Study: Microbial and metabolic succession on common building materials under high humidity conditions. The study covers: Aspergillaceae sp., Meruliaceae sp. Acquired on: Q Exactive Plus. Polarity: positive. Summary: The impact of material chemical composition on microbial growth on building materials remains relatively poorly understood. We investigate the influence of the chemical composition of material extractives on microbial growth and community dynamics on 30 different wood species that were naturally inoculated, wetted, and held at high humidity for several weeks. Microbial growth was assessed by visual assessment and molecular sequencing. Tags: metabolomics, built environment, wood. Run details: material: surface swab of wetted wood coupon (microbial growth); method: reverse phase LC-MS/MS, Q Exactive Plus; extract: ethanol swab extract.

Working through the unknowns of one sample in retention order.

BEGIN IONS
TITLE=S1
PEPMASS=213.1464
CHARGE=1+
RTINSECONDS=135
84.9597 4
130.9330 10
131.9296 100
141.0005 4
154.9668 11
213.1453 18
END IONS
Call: Composition C10H22NaO3+; not identified further. This ion alone may not settle the call. Much of the strong signal is not assigned to this ion.

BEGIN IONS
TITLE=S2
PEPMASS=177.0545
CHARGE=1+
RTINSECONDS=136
96.9608 16
113.9633 4
117.9344 7
128.9504 15
135.9260 15
135.9446 5
149.0230 100 C8H5O3+
150.0265 7
END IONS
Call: Tentatively Monoethyl phthalate, CCOC(=O)c1ccccc1C(=O)O (C10H10O4, [M+H-H2O]+). Estimated probability 0.52.
Possible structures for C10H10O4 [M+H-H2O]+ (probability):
Monoethyl phthalate, CCOC(=O)c1ccccc1C(=O)O, p=0.52
not listed, p=0.48

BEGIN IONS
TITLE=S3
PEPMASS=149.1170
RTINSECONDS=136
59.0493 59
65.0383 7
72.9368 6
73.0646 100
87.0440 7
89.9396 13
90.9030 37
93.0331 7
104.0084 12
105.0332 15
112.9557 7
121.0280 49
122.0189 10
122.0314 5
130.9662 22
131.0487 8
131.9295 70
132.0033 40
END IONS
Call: Likely formula C7H16O3 ([M+H]+, ion C7H17O3+).

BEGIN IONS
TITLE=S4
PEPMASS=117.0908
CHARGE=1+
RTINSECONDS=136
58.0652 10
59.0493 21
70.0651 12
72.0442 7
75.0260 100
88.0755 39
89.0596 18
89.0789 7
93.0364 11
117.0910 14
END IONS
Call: Neutral losses: C2H4 to 89.0596. By mass alone: 89.0596 C4H9O2+, 88.0755 C4H10NO+, 72.0442 C3H6NO+, 70.0651 C4H8N+, 59.0493 C3H7O+, 58.0652 C3H8N+.

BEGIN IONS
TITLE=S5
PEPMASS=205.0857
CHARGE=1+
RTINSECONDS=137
55.9345 8
57.0700 12 C4H9+
73.9448 4
96.9606 14
128.9504 14
135.9451 4
145.9295 28
149.0230 100 C8H5O3+
163.9401 27
END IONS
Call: Tentatively Monobutyl phthalate, CCCCOC(=O)c1ccccc1C(=O)O (C12H14O4, [M+H-H2O]+). Class: Benzene and substituted derivatives. Estimated probability 0.60.
Possible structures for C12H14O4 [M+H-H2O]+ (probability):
Monobutyl phthalate, CCCCOC(=O)c1ccccc1C(=O)O, p=0.60
not listed, p=0.40

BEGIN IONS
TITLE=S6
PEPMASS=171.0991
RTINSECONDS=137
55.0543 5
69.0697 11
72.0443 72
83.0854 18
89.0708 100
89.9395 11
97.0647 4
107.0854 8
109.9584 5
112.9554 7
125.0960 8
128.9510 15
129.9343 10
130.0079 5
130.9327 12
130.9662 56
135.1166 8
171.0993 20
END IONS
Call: Composition C7H16NaO3+; not identified further. This ion alone may not settle the call. Much of the strong signal is not assigned to this ion.

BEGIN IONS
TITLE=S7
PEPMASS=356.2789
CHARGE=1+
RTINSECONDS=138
118.0778 14 C9H10+•
161.0957 100 C11H13O+
176.1193 37 C12H16O+•
177.0908 49 C11H13O2+
249.1846 96
250.1876 5
END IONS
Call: Tentatively 1,4-bis(2-tert-butylperoxypropan-2-yl)benzene, CC(C)(C)OOC(C)(C)c1ccc(C(C)(C)OOC(C)(C)C)cc1 (C20H34O4, [M+NH4]+). Estimated probability 0.57.
Possible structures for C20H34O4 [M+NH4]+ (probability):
1,4-bis(2-tert-butylperoxypropan-2-yl)benzene, CC(C)(C)OOC(C)(C)c1ccc(C(C)(C)OOC(C)(C)C)cc1, p=0.57
not listed, p=0.43

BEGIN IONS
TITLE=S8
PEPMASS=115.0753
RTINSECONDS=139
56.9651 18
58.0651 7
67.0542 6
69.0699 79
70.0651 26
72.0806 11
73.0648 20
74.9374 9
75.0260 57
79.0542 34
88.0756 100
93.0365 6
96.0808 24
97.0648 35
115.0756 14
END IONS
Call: Neutral losses: H2O to 97.0648, 2 H2O to 79.0542, C2H2O to 73.0648, CH2O2 to 69.0699. By mass alone: 97.0648 C6H9O+, 73.0648 C4H9O+, 70.0651 C4H8N+, 69.0699 C5H9+, 67.0542 C5H7+, 58.0651 C3H8N+.

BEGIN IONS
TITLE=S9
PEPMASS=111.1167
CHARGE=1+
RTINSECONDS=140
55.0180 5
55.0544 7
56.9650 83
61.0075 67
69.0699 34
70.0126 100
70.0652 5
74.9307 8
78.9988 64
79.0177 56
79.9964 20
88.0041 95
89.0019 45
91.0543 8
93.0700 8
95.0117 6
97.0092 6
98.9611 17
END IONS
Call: Best ion formula, uncertain: C8H15+. A better scan would help confirm this. Much of the strong signal is not assigned to this ion.

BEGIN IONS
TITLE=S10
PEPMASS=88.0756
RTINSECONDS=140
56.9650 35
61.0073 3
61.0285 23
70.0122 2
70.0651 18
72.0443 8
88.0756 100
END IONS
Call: Likely formula C4H9NO ([M+H]+, ion C4H10NO+).

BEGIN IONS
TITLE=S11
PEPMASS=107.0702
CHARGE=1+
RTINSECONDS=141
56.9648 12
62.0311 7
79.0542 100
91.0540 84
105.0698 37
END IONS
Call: Composition C4H11O3+; not identified further. Much of the strong signal is not assigned to this ion.

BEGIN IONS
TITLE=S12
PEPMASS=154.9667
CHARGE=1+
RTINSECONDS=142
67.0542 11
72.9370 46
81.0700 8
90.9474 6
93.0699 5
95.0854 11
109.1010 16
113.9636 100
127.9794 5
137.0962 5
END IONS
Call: Likely inorganic or metal-containing ion. Estimated probability 0.80.

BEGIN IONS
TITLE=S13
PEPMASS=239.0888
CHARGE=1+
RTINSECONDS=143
59.0493 21 C3H7O+
89.0596 10 C4H9O2+
91.0541 7 C7H7+
98.9025 5
105.0334 100 C7H5O+
133.0864 6 C6H13O3+
163.0750 82 C10H11O2+
239.0891 30 precursor
END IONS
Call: Tentatively Lactone G (AA-DEG), O=C1CCCCC(=O)OCCOCCO1 (C10H16O5, [M+Na]+). This ion alone may not settle the call. Estimated probability 0.62.

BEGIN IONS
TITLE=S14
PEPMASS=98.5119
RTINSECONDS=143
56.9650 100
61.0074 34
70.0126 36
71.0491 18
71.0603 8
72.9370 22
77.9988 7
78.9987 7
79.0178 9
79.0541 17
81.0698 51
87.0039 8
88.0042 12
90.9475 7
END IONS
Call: Unassigned.

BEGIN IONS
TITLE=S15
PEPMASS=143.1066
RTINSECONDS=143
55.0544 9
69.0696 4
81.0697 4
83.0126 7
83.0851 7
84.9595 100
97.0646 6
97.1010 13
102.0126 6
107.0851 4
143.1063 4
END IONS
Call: Likely formula C8H14O2 ([M+H]+, ion C8H15O2+). Much of the strong signal is not assigned to this ion.
